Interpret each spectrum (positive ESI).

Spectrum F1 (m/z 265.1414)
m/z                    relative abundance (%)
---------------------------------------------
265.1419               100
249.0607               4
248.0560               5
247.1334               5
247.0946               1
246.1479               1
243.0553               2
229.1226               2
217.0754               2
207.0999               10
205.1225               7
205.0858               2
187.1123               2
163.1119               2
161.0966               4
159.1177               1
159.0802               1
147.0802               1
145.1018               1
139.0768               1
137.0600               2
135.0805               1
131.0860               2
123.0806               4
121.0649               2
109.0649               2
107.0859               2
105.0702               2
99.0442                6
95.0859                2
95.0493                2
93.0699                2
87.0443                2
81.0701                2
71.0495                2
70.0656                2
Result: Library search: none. Formula: undetermined. Low-mass fragments fit 123.0806 C8H11O+, 109.0649 C7H9O+, 107.0859 C8H11+, 99.0442 C5H7O2+, 95.0859 C7H11+, 95.0493 C6H7O+, 93.0699 C7H9+, 87.0443 C4H7O2+, 81.0701 C6H9+, 71.0495 C4H7O+, 70.0656 C4H8N+. Eluted at 141 s.

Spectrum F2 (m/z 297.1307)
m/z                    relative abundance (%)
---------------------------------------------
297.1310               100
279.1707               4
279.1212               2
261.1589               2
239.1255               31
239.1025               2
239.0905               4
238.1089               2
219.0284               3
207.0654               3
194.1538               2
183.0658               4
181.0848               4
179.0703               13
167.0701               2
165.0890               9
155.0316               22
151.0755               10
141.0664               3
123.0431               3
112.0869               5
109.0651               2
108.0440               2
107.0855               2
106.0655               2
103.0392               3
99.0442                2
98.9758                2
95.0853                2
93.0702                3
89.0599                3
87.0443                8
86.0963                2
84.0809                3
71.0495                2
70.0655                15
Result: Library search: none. Candidate ion formulas, none certain: C11H17N6O4+ (90% of fragment height). If right, neutral C11H16N6O4, [M+H]+. Assuming C11H17N6O4+: peaks explained: 279.1212 C11H15N6O3+, 239.1255 C9H15N6O2+, 165.0890 C6H9N6+, 141.0664 C6H9N2O2+, 112.0869 C5H10N3+, 109.0651 C7H9O+, 108.0440 C6H6NO+, 106.0655 C7H8N+, 103.0392 C4H7O3+, 99.0442 C5H7O2+, 95.0853 C7H11+, 93.0702 C7H9+, 89.0599 C4H9O2+, 87.0443 C4H7O2+, 86.0963 C5H12N+, 84.0809 C5H10N+, 71.0495 C4H7O+, 70.0655 C4H8N+. Precursor loses C5H8O4 to 165.0890. Eluted at 137 s.

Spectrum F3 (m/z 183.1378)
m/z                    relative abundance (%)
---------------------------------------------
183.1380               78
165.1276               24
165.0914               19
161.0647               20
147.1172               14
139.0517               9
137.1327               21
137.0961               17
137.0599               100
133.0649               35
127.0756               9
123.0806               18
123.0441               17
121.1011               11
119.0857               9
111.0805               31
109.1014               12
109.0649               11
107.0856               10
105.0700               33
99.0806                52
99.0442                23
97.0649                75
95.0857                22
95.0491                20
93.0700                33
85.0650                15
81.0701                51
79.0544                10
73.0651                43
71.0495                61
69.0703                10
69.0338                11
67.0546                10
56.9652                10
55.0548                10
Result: Ion C11H19O2+, likely [M+H]+ of C11H18O2; structure open. Confidence 0.81. Eluted at 136 s.
Fragment ions: 55.0548: C4H7+; 67.0546: C5H7+; 69.0338: C4H5O+; 69.0703: C5H9+; 71.0495: C4H7O+; 73.0651: C4H9O+; 79.0544: C6H7+; 81.0701: C6H9+; 85.0650: C5H9O+ (C6H10O lost); 93.0700: C7H9+ (C4H10O2 lost); 95.0491: C6H7O+ (C5H12O lost); 95.0857: C7H11+ (C4H8O2 lost); 97.0649: C6H9O+ (C5H10O lost); 99.0442: C5H7O2+ (C6H12 lost); 99.0806: C6H11O+ (C5H8O lost); 105.0700: C8H9+ (C3H10O2 lost); 107.0856: C8H11+ (C3H8O2 lost); 109.0649: C7H9O+ (C4H10O lost); 109.1014: C8H13+ (C3H6O2 lost); 111.0805: C7H11O+ (C4H8O lost); 119.0857: C9H11+ (C2H8O2 lost); 121.1011: C9H13+ (C2H6O2 lost); 123.0806: C8H11O+ (C3H8O lost); 127.0756: C7H11O2+ (C4H8 lost); 137.0961: C9H13O+ (C2H6O lost); 137.1327: C10H17+ (CH2O2 lost); 147.1172: C11H15+ (2 H2O lost); 165.1276: C11H17O+ (H2O lost); 183.1380: C11H19O2+ precursor

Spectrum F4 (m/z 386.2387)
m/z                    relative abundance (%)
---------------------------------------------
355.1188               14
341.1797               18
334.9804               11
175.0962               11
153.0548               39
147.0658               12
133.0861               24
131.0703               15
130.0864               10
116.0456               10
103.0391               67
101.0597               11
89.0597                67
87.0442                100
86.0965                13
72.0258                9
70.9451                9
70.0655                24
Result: Composition C16H36NO9+; not identified further. This scan alone may not settle the call. Confidence 0.91. Eluted at 138 s.
Fragment ions: 87.0442: C4H7O2+; 89.0597: C4H9O2+; 101.0597: C5H9O2+; 103.0391: C4H7O3+; 131.0703: C6H11O3+; 133.0861: C6H13O3+; 147.0658: C6H11O4+; 153.0548: C8H9O3+; 175.0962: C8H15O4+; 341.1797: C14H29O9+ (C2H7N lost)

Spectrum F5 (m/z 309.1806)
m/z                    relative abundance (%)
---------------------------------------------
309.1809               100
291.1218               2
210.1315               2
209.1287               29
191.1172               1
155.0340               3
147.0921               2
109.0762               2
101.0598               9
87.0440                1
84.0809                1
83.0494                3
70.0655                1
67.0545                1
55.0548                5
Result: Ion formula probably C16H25N2O4+. Confidence 0.58. Eluted at 141 s.
Fragment ions: 55.0548: C4H7+; 70.0655: C4H8N+; 83.0494: C5H7O+; 87.0440: C4H7O2+; 101.0598: C5H9O2+; 109.0762: C6H9N2+; 147.0921: C9H11N2+; 155.0340: C7H7O4+; 209.1287: C11H17N2O2+; 309.1809: C16H25N2O4+ precursor

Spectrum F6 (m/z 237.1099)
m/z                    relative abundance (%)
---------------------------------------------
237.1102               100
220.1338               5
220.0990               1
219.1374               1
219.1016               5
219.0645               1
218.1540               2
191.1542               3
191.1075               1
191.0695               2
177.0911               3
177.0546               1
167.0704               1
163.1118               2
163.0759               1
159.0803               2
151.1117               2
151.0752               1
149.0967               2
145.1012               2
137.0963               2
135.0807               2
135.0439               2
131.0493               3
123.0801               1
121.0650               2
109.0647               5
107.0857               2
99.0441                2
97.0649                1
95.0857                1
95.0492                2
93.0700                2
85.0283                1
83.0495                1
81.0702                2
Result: Ion formula probably C11H18NaO4+. Another ion of the same compound would help confirm this. Confidence 0.84. Eluted at 142 s.
Fragment ions: 81.0702: C6H9+; 83.0495: C5H7O+; 85.0283: C4H5O2+; 93.0700: C7H9+; 95.0492: C6H7O+; 95.0857: C7H11+; 97.0649: C6H9O+; 99.0441: C5H7O2+; 107.0857: C8H11+; 109.0647: C7H9O+; 121.0650: C8H9O+; 123.0801: C8H11O+; 131.0493: C9H7O+; 135.0439: C8H7O2+; 135.0807: C9H11O+; 137.0963: C9H13O+; 145.1012: C11H13+ (H5NaO4 lost); 149.0967: C10H13O+ (CH5NaO3 lost); 151.0752: C9H11O2+ (C2H7NaO2 lost); 151.1117: C10H15O+ (CH3NaO3 lost); 159.0803: C11H11O+ (H7NaO3 lost); 163.0759: C10H11O2+ (CH7NaO2 lost); 163.1118: C11H15O+ (H3NaO3 lost); 167.0704: C9H11O3+ (C2H7NaO lost); 177.0911: C11H13O2+ (H5NaO2 lost); 237.1102: C11H18NaO4+ precursor

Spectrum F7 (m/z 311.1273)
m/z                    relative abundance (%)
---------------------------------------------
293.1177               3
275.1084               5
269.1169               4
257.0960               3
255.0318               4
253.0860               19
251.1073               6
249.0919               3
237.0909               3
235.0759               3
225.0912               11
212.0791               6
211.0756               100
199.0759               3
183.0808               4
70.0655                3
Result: Composition C19H19O4+; not identified further. This scan alone may not settle the call. Confidence 0.97. Eluted at 135 s.
Fragment ions: 211.0756: C14H11O2+; 225.0912: C15H13O2+ (C4H6O2 lost); 251.1073: C17H15O2+ (C2H4O2 lost); 253.0860: C16H13O3+ (C3H6O lost)

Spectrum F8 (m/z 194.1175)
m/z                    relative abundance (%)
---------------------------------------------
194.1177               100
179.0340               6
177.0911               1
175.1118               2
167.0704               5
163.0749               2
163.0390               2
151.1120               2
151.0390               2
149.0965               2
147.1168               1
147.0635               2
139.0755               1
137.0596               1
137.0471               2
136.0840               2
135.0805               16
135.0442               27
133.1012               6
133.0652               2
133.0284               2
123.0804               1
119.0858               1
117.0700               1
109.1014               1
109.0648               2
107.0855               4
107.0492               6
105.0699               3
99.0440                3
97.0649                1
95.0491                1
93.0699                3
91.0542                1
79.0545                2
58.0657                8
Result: Ion C11H16NO2+, likely [M+H]+ of C11H15NO2; structure open. Confidence 0.85. Eluted at 137 s.
Fragment ions: 58.0657: C3H8N+; 79.0545: C6H7+; 91.0542: C7H7+; 93.0699: C7H9+; 95.0491: C6H7O+ (C5H9NO lost); 97.0649: C6H9O+ (C5H7NO lost); 99.0440: C5H7O2+ (C6H9N lost); 105.0699: C8H9+ (C3H7NO2 lost); 107.0492: C7H7O+ (C4H9NO lost); 107.0855: C8H11+ (C3H5NO2 lost); 109.0648: C7H9O+ (C4H7NO lost); 109.1014: C8H13+ (C3H3NO2 lost); 117.0700: C9H9+ (C2H7NO2 lost); 119.0858: C9H11+ (C2H5NO2 lost); 123.0804: C8H11O+ (C3H5NO lost); 133.0652: C9H9O+ (C2H7NO lost); 133.1012: C10H13+ (CH3NO2 lost); 135.0442: C8H7O2+ (C3H9N lost); 135.0805: C9H11O+ (C2H5NO lost); 137.0596: C8H9O2+ (C3H7N lost); 149.0965: C10H13O+ (CH3NO lost); 151.1120: C10H15O+ (HNCO lost); 163.0749: C10H11O2+ (CH5N lost); 194.1177: C11H16NO2+ precursor
Ranked candidates for C11H15NO2 [M+H]+: 3,4-Methylenedioxy-N-methylamphetamine (MDMA), CNC(C)Cc1ccc2c(c1)OCO2, p=0.14; not listed, p=0.86

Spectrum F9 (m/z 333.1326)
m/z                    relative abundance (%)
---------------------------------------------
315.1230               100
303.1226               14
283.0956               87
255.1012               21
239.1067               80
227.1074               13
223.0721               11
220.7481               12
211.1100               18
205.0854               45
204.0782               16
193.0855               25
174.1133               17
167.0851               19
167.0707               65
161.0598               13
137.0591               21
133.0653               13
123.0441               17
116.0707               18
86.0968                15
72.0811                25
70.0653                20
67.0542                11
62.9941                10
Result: Possibly a dimer of the ion at 167.0707. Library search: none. Formula: undetermined. Precursor loses H2O to 315.1230, CH2O to 303.1226. Low-mass fragments fit 174.1133 C8H16NO3+, 167.0707 C9H11O3+, 123.0441 C7H7O2+, 116.0707 C5H10NO2+, 86.0968 C5H12N+, 72.0811 C4H10N+, 70.0653 C4H8N+, 67.0542 C5H7+. Eluted at 143 s.

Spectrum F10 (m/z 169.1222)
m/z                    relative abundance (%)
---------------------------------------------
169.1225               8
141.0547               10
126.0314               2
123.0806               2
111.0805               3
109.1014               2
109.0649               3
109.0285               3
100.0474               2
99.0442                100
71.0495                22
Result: Ion C10H17O2+, likely [M+H]+ of C10H16O2; structure open. Confidence 0.86. Eluted at 137 s.
Fragment ions: 71.0495: C4H7O+ (C6H10O lost); 99.0442: C5H7O2+ (C5H10 lost); 169.1225: C10H17O2+ precursor

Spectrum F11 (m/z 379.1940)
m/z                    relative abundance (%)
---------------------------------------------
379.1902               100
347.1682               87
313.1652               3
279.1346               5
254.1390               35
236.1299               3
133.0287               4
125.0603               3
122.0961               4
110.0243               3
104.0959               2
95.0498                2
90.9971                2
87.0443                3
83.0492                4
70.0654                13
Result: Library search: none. Formula: undetermined. Precursor loses CH4O to 347.1682. Low-mass fragments fit 70.0654 C4H8N+. Eluted at 143 s.

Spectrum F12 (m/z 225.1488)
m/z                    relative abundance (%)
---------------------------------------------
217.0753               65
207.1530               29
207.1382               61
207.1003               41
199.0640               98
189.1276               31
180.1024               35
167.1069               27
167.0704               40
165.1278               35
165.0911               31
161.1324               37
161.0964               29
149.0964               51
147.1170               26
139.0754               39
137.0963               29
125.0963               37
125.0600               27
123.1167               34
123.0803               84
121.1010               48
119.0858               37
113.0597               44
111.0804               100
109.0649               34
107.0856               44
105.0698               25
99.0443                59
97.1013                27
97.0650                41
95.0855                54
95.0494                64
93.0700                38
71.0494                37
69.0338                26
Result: Ion C13H21O3+, likely [M+H]+ of C13H20O3; structure open. Confidence 0.72. Eluted at 145 s.
Fragment ions: 69.0338: C4H5O+; 71.0494: C4H7O+; 93.0700: C7H9+; 95.0494: C6H7O+; 95.0855: C7H11+; 97.0650: C6H9O+; 97.1013: C7H13+; 99.0443: C5H7O2+; 105.0698: C8H9+; 107.0856: C8H11+; 109.0649: C7H9O+; 111.0804: C7H11O+; 113.0597: C6H9O2+; 119.0858: C9H11+; 121.1010: C9H13+; 123.0803: C8H11O+; 123.1167: C9H15+; 125.0600: C7H9O2+; 125.0963: C8H13O+; 137.0963: C9H13O+ (C4H8O2 lost); 139.0754: C8H11O2+ (C5H10O lost); 147.1170: C11H15+ (C2H6O3 lost); 149.0964: C10H13O+ (C3H8O2 lost); 161.0964: C11H13O+ (C2H8O2 lost); 161.1324: C12H17+ (CH2O2 + H2O lost); 165.0911: C10H13O2+ (C3H8O lost); 165.1278: C11H17O+ (C2H4O2 lost); 167.0704: C9H11O3+ (C4H10 lost); 167.1069: C10H15O2+ (C3H6O lost); 189.1276: C13H17O+ (2 H2O lost); 207.1382: C13H19O2+ (H2O lost)

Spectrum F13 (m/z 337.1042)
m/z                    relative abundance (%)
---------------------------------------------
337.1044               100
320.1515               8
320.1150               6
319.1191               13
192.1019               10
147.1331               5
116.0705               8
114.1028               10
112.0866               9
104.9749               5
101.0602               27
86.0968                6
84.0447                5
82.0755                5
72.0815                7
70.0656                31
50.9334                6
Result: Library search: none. Formula: undetermined. Low-mass fragments fit 116.0705 C5H10NO2+, 114.1028 C5H12N3+, 112.0866 C5H10N3+, 101.0602 C5H9O2+, 86.0968 C5H12N+, 84.0447 C4H6NO+, 72.0815 C4H10N+, 70.0656 C4H8N+. Eluted at 140 s.

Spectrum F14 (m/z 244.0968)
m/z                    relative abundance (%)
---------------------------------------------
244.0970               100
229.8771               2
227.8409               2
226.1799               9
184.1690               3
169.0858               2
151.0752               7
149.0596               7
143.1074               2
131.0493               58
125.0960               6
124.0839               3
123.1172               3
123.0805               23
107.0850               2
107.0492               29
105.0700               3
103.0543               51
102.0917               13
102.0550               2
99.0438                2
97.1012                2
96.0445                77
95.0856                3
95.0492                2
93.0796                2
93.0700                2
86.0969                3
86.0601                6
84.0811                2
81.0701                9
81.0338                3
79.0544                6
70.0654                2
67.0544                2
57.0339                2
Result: Tentatively 2-(3-hydroxypyridin-1-ium-1-yl)-3-phenylpropanoate, O=C(O)C(Cc1ccccc1)[n+]1cccc(O)c1 (C14H14NO3, [M]+). Confidence 0.64. Eluted at 134 s.
Fragment ions: 79.0544: C6H7+; 81.0701: C6H9+; 86.0601: C4H8NO+; 96.0445: C5H6NO+; 103.0543: C8H7+; 107.0492: C7H7O+; 123.0805: C8H11O+; 131.0493: C9H7O+; 149.0596: C9H9O2+ (C5H5NO lost); 151.0752: C9H11O2+ (C5H3NO lost); 244.0970: C14H14NO3+ precursor
Ranked candidates for C14H14NO3 [M]+: 2-(3-hydroxypyridin-1-ium-1-yl)-3-phenylpropanoate, O=C(O)C(Cc1ccccc1)[n+]1cccc(O)c1, p=0.64; not listed, p=0.36

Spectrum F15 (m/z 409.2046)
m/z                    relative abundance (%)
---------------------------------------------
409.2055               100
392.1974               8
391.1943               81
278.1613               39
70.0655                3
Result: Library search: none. Candidate ion formulas, none certain: C17H30N4NaO6+ (80% of fragment height). Precursor loses H2O to 391.1943. Eluted at 141 s.

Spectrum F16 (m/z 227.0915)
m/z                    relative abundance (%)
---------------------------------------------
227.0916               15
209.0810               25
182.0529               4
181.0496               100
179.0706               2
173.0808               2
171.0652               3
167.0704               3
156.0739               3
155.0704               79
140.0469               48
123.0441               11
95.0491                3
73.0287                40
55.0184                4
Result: [M+H]+ of C11H14O5, probably COc1cc(C(=O)CCO)cc(OC)c1O. Likely class: Organooxygen compounds. Confidence 0.73. Eluted at 141 s.
Fragment ions: 55.0184: C3H3O+; 73.0287: C3H5O2+; 123.0441: C7H7O2+; 140.0469: C7H8O3+•; 155.0704: C8H11O3+ (C3H4O2 lost); 181.0496: C9H9O4+ (C2H6O lost); 209.0810: C11H13O4+ (H2O lost); 227.0916: C11H15O5+ precursor
Ranked candidates for C11H14O5 [M+H]+: COc1cc(C(=O)CCO)cc(OC)c1O, p=0.73; not listed, p=0.27

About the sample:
Source: Homo sapiens
MS platform: Q Exactive
Sample: method: C18 RP-UHPLC Q Exactive positive; swab type: S2; material: feces; extract: 50% methanol
Data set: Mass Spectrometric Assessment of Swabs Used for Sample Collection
